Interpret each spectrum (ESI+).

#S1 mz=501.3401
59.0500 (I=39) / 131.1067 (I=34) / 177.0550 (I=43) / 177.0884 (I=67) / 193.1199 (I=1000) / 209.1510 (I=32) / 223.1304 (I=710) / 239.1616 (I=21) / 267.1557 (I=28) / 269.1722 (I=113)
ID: Candidate ion formulas, none certain: C25H50NaO8+ 0.25. It comes off at 456 s.

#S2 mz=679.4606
59.0500 (I=30) / 131.1069 (I=49) C7H15O2+ / 177.0885 (I=867) / 193.1198 (I=314) / 207.0991 (I=467) / 223.1303 (I=1000) / 253.1408 (I=745) / 269.1726 (I=109) C13H26NaO4+ / 283.1521 (I=58) / 297.1670 (I=24) / 299.1828 (I=115) C14H28NaO5+ / 339.2149 (I=36) / 369.2244 (I=50)
ID: Likely PPG (11), CC(O)COC(C)COC(C)COC(C)COC(C)COC(C)COC(C)COC(C)COC(C)COC(C)COC(C)CO (C33H68O12, [M+Na]+). This ion alone may not settle the call. It comes off at 463 s.

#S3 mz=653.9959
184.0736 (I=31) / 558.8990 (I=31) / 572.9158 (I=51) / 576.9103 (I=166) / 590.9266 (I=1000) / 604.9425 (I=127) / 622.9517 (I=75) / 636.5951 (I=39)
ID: Likely inorganic or metal-containing ion. It comes off at 465 s.

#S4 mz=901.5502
211.1327 (I=5) C12H19O3+ / 307.1878 (I=13) C13H27N2O6+ / 325.1989 (I=11) C13H29N2O7+ / 381.2607 (I=20) C17H37N2O7+ / 469.2057 (I=38) C33H27NO2+• / 543.2787 (I=108) C35H35N4O2+ / 599.3408 (I=102) C39H43N4O2+ / 827.4767 (I=89) C51H63N4O6+ (loss of C4H10O) / 901.5499 (I=1000) C55H73N4O7+ precursor
ID: Ion formula probably C55H73N4O7+. This ion alone may not settle the call. It comes off at 468 s.

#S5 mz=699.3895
57.0344 (I=33) / 105.0704 (I=47) C8H9+ / 107.0496 (I=100) C7H7O+ / 121.0652 (I=27) / 133.0650 (I=561) C9H9O+ / 135.0806 (I=1000) C9H11O+ / 147.0806 (I=72) C10H11O+ / 151.0756 (I=53) C9H11O2+ / 161.0964 (I=22) / 173.0963 (I=247) C12H13O+ / 175.1120 (I=43) C12H15O+ / 191.1070 (I=71) C12H15O2+ / 209.1173 (I=67) C12H17O3+ / 265.1800 (I=25) / 285.1483 (I=43) C18H21O3+ / 325.1800 (I=418) C21H25O3+ / 327.1956 (I=47) C21H27O3+ / 419.2225 (I=29) / 457.2379 (I=127) C30H33O4+
ID: Tentatively CCCCOCC(O)COc1ccc(C(C)(C)c2ccc(OCC(O)COc3ccc(C(C)(C)c4ccc(OCC5CO5)cc4)cc3)cc2)cc1 or a related isomer (C43H54O8, [M+H]+). Likely class: Benzene and substituted derivatives. It comes off at 468 s.
Ranked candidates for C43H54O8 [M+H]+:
- CCCCOCC(O)COc1ccc(C(C)(C)c2ccc(OCC(O)COc3ccc(C(C)(C)c4ccc(OCC5CO5)cc4)cc3)cc2)cc1 40%
- CC(C)COCC(O)COc1ccc(C(C)(C)c2ccc(OCC(O)COc3ccc(C(C)(C)c4ccc(OCC5CO5)cc4)cc3)cc2)cc1 12%
- none of these 48%

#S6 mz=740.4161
56.0503 (I=128) C3H6N+ / 57.0343 (I=34) / 57.0707 (I=25) / 75.0448 (I=30) / 81.0705 (I=29) / 98.0607 (I=89) C5H8NO+ / 107.0496 (I=27) / 131.1069 (I=68) C7H15O2+ / 133.0648 (I=22) / 135.0806 (I=1000) C9H11O+ / 147.0806 (I=36) / 161.0964 (I=89) C11H13O+ / 173.0963 (I=201) C12H13O+ / 175.1121 (I=28) / 190.1227 (I=23) / 191.1070 (I=70) C12H15O2+ / 209.1172 (I=23) / 232.1334 (I=222) C14H18NO2+ / 265.1800 (I=323) C16H25O3+ / 325.1800 (I=305) C21H25O3+ / 419.2223 (I=79) C27H31O4+ / 457.2368 (I=37) / 516.2751 (I=169) C32H38NO5+ / 599.5033 (I=151) / 740.4160 (I=988) C45H58NO8+ precursor
ID: Ion formula probably C45H58NO8+. It comes off at 468 s.

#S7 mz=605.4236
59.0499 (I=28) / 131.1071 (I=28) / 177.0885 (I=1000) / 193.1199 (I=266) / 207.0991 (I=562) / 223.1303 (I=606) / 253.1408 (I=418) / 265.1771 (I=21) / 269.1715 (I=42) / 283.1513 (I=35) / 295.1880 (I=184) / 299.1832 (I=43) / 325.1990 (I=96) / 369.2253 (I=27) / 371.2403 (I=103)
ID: Candidate ion formulas, none certain: C30H62NaO10+ 0.08. It comes off at 469 s.

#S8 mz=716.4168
57.0707 (I=37) / 67.0550 (I=23) / 75.0447 (I=29) / 81.0705 (I=43) C6H9+ / 85.1018 (I=23) / 95.0861 (I=48) C7H11+ / 107.0496 (I=34) / 109.1014 (I=30) / 121.0650 (I=23) / 131.1069 (I=40) C7H15O2+ / 133.0650 (I=106) C9H9O+ / 135.0807 (I=1000) C9H11O+ / 147.0806 (I=48) C10H11O+ / 159.0808 (I=24) / 161.0962 (I=27) / 173.0963 (I=162) C12H13O+ / 175.1118 (I=37) / 191.1068 (I=311) C12H15O2+ / 209.1178 (I=42) C12H17O3+ / 265.1799 (I=167) C16H25O3+ / 325.1800 (I=298) C21H25O3+ / 327.1958 (I=49) C21H27O3+ / 419.2215 (I=103) C27H31O4+ / 457.2390 (I=67) C30H33O4+ / 475.2486 (I=100) C30H35O5+ / 536.5049 (I=60) / 549.3232 (I=58) C34H45O6+ / 575.5037 (I=491)
ID: Tentatively CCCCOCC(O)COc1ccc(C(C)(C)c2ccc(OCC(O)COc3ccc(C(C)(C)c4ccc(OCC5CO5)cc4)cc3)cc2)cc1 or a related isomer (C43H54O8, [M+NH4]+). Likely class: Benzene and substituted derivatives. It comes off at 469 s.
Ranked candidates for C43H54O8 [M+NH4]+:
- CCCCOCC(O)COc1ccc(C(C)(C)c2ccc(OCC(O)COc3ccc(C(C)(C)c4ccc(OCC5CO5)cc4)cc3)cc2)cc1 37%
- CC(C)COCC(O)COc1ccc(C(C)(C)c2ccc(OCC(O)COc3ccc(C(C)(C)c4ccc(OCC5CO5)cc4)cc3)cc2)cc1 15%
- none of these 48%

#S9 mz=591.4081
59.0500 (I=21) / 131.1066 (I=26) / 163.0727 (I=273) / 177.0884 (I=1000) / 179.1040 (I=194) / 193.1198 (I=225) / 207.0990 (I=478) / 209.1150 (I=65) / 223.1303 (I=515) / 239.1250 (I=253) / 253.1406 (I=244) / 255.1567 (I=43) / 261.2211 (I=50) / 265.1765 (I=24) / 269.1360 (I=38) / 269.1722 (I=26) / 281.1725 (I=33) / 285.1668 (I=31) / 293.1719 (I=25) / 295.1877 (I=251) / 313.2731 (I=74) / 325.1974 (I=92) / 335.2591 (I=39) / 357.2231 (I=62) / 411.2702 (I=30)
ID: Not annotated. It comes off at 475 s.

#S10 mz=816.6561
60.0452 (I=325) C2H6NO+ / 81.0706 (I=23) / 90.0557 (I=22) / 95.0860 (I=26) / 109.1013 (I=22) / 119.0854 (I=22) / 121.1010 (I=20) / 123.1162 (I=24) / 133.1013 (I=21) / 161.1327 (I=32) / 184.0731 (I=100) / 245.2262 (I=46) C18H29+ / 250.2549 (I=23) / 262.2532 (I=310) C18H32N+ / 263.2363 (I=87) C18H31O+ / 280.2639 (I=415) C18H34NO+ / 298.2745 (I=163) C18H36NO2+ / 316.2840 (I=40) / 349.3477 (I=23) / 356.3519 (I=80) C22H46NO2+ / 398.3622 (I=38) / 600.5747 (I=55) / 618.5820 (I=206) C40H76NO3+ / 636.5925 (I=1000) C40H78NO4+ / 654.6019 (I=251) C40H80NO5+ / 747.4539 (I=21)
ID: A weak lead: HexCer 40:1;O4, C46H89NO10, [M+H]+. It comes off at 480 s.

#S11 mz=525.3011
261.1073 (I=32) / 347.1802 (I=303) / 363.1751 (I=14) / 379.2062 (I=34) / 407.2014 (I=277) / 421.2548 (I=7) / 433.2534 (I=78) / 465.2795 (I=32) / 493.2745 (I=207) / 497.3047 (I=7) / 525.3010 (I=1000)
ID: Candidate ion formulas, none certain: C35H41O4+ 0.50. Precursor loses CH4O to 493.2745, C2H4O2 to 465.2795. It comes off at 480 s.

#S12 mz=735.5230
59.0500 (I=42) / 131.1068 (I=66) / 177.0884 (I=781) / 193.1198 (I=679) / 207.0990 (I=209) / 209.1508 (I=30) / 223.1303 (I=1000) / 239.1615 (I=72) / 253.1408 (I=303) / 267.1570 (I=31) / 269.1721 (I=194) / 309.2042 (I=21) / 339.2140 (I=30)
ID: Candidate ion formulas, none certain: C37H76NaO12+ 0.25. By mass alone: 131.1068 C7H15O2+. It comes off at 482 s.

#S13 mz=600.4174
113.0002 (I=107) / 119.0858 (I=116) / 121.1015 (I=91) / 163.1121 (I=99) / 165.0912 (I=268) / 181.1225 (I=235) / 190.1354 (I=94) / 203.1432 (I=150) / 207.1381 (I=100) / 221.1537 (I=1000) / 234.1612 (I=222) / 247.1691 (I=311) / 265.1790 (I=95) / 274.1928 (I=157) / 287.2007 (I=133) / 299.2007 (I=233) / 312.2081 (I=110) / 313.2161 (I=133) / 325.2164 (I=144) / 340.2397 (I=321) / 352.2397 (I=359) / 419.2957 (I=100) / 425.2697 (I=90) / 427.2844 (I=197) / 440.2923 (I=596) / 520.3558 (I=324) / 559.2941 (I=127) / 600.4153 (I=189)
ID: Candidate ion formulas, none certain: C36H59NO4P+ 0.17. By mass alone: 163.1121 C11H15O+, 121.1015 C9H13+, 119.0858 C9H11+. It comes off at 482 s.

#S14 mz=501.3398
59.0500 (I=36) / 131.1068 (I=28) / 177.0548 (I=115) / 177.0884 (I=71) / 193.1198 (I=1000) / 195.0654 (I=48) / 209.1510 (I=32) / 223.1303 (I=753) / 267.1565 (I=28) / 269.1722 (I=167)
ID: Candidate ion formulas, none certain: C25H50NaO8+ 0.26. It comes off at 483 s.

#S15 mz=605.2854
59.0498 (I=9) C3H7O+ / 95.0858 (I=8) C7H11+ / 107.0859 (I=9) C8H11+ / 109.1017 (I=12) C8H13+ / 134.9813 (I=9) CH5NaO4P+ / 177.0883 (I=51) C9H14NaO2+ / 179.1037 (I=41) C9H16NaO2+ / 191.0445 (I=115) C5H13NaO4P+ / 193.1199 (I=139) C10H18NaO2+ / 195.1353 (I=15) C10H20NaO2+ / 209.1148 (I=80) C10H18NaO3+ / 209.1507 (I=13) C11H22NaO2+ / 223.1301 (I=44) C11H20NaO3+ / 225.1448 (I=37) / 239.1255 (I=36) C11H20NaO4+ / 255.1566 (I=36) C12H24NaO4+ / 261.2236 (I=7) / 267.1566 (I=9) C13H24NaO4+ / 275.2010 (I=32) C18H27O2+ / 313.2738 (I=25) C19H37O3+ / 349.2377 (I=14) C21H33O4+ / 437.2306 (I=57) / 512.8831 (I=8) / 512.9499 (I=40) / 517.1959 (I=13) C25H35NaO8P+ (loss of C5H12O) / 549.2233 (I=36) C26H39NaO9P+ (loss of C4H8) / 559.4502 (I=20) / 605.2855 (I=1000) C30H47NaO9P+ precursor
ID: Ion formula probably C30H47NaO9P+. This ion alone may not settle the call. It comes off at 483 s.

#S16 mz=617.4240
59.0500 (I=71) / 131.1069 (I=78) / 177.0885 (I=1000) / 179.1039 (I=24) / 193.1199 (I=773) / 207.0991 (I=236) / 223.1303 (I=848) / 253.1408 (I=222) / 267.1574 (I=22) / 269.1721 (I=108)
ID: By mass alone: 131.1069 C7H15O2+, 59.0500 C3H7O+. It comes off at 483 s.

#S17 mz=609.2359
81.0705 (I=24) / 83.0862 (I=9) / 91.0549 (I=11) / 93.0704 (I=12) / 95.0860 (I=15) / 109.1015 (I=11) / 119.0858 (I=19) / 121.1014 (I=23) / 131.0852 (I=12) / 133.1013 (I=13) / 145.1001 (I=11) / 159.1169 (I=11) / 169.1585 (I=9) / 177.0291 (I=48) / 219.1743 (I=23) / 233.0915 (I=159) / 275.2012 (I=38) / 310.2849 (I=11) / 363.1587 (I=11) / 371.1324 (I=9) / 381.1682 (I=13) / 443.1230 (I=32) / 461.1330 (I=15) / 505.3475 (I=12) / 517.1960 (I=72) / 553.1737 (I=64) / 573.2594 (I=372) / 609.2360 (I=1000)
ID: Precursor loses HCl to 573.2594, C4H8 to 553.1737. By mass alone: 121.1014 C9H13+, 119.0858 C9H11+, 81.0705 C6H9+. It comes off at 486 s.

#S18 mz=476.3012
135.0806 (I=119) C9H11O+ / 173.0963 (I=103) C12H13O+ / 191.1067 (I=1000) C12H15O2+ / 253.1434 (I=21) / 309.2061 (I=87) C18H29O4+ / 323.1642 (I=69)
ID: Likely CCCCOCCOCC(O)COc1ccc(C(C)(C)c2ccc(OCC3CO3)cc2)cc1 (C27H38O6, [M+NH4]+). Likely class: Benzene and substituted derivatives. It comes off at 487 s.
Ranked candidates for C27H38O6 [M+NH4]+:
- CCCCOCCOCC(O)COc1ccc(C(C)(C)c2ccc(OCC3CO3)cc2)cc1 78%
- none of these 22%

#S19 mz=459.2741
101.0601 (I=24) / 135.0806 (I=167) C9H11O+ / 173.0963 (I=132) C12H13O+ / 191.1068 (I=1000) C12H15O2+ / 235.1330 (I=34) / 253.1435 (I=20) / 309.2064 (I=60) C18H29O4+ / 323.1645 (I=59)
ID: Likely CCCCOCCOCC(O)COc1ccc(C(C)(C)c2ccc(OCC3CO3)cc2)cc1 (C27H38O6, [M+H]+). Likely class: Benzene and substituted derivatives. It comes off at 489 s.
Ranked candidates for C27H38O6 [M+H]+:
- CCCCOCCOCC(O)COc1ccc(C(C)(C)c2ccc(OCC3CO3)cc2)cc1 70%
- none of these 30%

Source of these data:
Species: Quercus muehlenbergii
Instrument: Orbitrap Fusion
Material: stem
Setting: botanical garden, adult live plants
Title: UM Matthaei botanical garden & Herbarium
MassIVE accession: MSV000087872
